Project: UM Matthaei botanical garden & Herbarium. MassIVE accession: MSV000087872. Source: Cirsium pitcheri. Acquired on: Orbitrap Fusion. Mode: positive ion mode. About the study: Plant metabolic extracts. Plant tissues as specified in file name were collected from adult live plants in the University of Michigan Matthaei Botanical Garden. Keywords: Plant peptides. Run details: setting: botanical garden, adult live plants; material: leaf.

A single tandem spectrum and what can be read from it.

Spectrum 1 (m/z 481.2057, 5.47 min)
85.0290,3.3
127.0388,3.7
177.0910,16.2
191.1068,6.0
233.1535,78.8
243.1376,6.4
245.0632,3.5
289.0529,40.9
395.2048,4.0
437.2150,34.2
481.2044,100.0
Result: Likely formula C24H32O10 ([M+H]+, ion C24H33O10+). A better scan would help confirm this. Confidence 0.84.
Peak formulas, by exact mass: 85.0290 = C4H5O2+; 127.0388 = C6H7O3+; 177.0910 = C11H13O2+; 191.1068 = C12H15O2+; 233.1535 = C15H21O2+; 243.1376 = C16H19O2+; 395.2048 = C21H31O7+ (C3H2O3 lost); 481.2044 = C24H33O10+ precursor
